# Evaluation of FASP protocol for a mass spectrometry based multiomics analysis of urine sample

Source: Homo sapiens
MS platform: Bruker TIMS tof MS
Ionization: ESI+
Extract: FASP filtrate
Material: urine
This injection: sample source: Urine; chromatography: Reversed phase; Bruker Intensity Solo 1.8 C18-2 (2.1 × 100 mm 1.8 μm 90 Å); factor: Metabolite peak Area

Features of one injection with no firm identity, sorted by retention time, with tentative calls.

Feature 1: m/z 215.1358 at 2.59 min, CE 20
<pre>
(72.0798 999) (C4H10N+)
(44.0486 311) (C2H6N+)
(84.0796 249) (C5H10N+)
(42.0335 109) (C2H4N+)
(56.0497 97) (C3H6N+)
(179.1145 92)
(136.0979 83) (C5H14NO3+ (C5H5N lost))
(151.1212 79) (C9H15N2+ (CH2O2 + H2O lost))
(57.0556 74)
(108.0783 73) (C7H10N+)
(55.0540 66) (C4H7+)
(121.0381 66)
(65.0360 59)
(168.1150 59)
(100.0488 54)
(138.0571 54)
(168.0629 20)
</pre>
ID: Ion C10H19N2O3+, likely [M+H]+ of C10H18N2O3; structure open. Class: Carboxylic acids and derivatives. A better scan would help confirm this. The spectrum may be mixed.

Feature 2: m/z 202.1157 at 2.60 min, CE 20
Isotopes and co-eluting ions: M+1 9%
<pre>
(46.0648 999) (C2H8N+)
(71.0593 702) (C3H7N2+)
(70.0641 688) (C4H8N+)
(71.0482 206) (C4H7O+)
(43.0539 155) (C3H7+)
(44.0492 139) (C2H6N+)
(41.0384 102) (C3H5+)
(84.0791 57) (C5H10N+)
(43.0284 56)
(202.1159 51) (precursor)
(42.0327 43) (C2H4N+)
(57.0440 35)
(43.0173 34)
(55.0291 28)
(45.0329 25)
(113.0679 24)
(114.0529 23)
(72.0641 23)
(115.0368 22)
</pre>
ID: [M+H]+ of C8H15N3O3; best candidate, uncertain: 2-Oxo-5-(3,3-dimethylguanidine-1-yl)pentanoic acid, CN(C)C(N)=NCCCC(=O)C(=O)O. Class: Carboxylic acids and derivatives.
Ranked candidates for C8H15N3O3 [M+H]+: 67% 2-Oxo-5-(3,3-dimethylguanidine-1-yl)pentanoic acid, CN(C)C(N)=NCCCC(=O)C(=O)O; 5% CN(C)NC=NCCCC(=O)C(=O)O; 28% none of these

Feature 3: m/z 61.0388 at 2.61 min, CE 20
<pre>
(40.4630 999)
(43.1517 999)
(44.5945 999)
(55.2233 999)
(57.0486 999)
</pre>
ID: Tentative composition CH5N2O+. A better scan would help confirm this.

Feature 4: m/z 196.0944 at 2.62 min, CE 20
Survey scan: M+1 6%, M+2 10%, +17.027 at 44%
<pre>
(51.0225 999) (C4H3+)
(42.0368 746)
(125.0208 746) (C6H5O3+ (C4H9N lost))
(70.0629 721) (C4H8N+)
(71.0671 683)
(45.0341 594) (C2H5O+)
(75.0078 582) (C2H3O3+)
(178.0857 582) (C10H12NO2+ (H2O lost))
(41.0391 569) (C3H5+)
(72.0831 569)
(125.0446 557)
(66.0335 531) (C4H4N+)
(79.0160 519) (C5H3O+)
(69.0075 417)
(140.0560 316)
(50.0146 114)
(76.9163 114)
(91.8595 114)
(97.0032 114)
(118.0445 114)
(132.0794 114) (C9H10N+ (CH2O2 + H2O lost))
(179.9442 114)
</pre>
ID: Tentative composition C10H14NO3+. A better scan would help confirm this.

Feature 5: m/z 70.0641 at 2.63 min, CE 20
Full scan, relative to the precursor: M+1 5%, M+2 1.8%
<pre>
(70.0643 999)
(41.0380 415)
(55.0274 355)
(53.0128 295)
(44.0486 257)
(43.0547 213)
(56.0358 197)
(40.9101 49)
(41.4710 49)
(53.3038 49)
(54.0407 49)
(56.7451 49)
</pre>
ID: Tentative composition C4H8N+. May be an in-source fragment.

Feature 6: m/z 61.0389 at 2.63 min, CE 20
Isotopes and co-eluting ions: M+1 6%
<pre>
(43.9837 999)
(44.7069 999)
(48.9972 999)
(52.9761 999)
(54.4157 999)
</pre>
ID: Tentative composition CH5N2O+. Much of the strong signal is not assigned to this ion.

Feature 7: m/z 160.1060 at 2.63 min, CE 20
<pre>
(70.0642 999) (C4H8N+ (C2H6N2O2 lost))
(55.0540 679) (C4H7+)
(68.0491 267) (C4H6N+ (C2H8N2O2 lost))
(60.0548 263)
(86.0935 260)
(43.0175 245) (C2H3O+)
(41.0381 213) (C3H5+)
(40.0254 206)
(56.0501 188) (C3H6N+)
(71.0585 171) (C3H7N2+ (C3H7NO2 lost))
(43.0310 164)
(83.0483 124) (C5H7O+ (CH7N3O lost))
(100.1105 64)
(45.9598 32)
</pre>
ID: Ion C6H14N3O2+, likely [M+H]+ of C6H13N3O2; structure open. A better scan would help confirm this.
Ranked candidates for C6H13N3O2 [M+H]+: 26% delta-guanidinovaleric acid, N=C(N)NCCCCC(=O)O; 74% none of these

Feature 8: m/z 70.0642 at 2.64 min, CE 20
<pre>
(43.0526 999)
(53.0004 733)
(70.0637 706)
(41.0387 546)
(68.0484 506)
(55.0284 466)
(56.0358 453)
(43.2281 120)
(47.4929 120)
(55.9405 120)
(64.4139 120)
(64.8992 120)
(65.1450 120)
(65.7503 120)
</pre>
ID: Composition C4H8N+; not identified further. May be an in-source fragment.
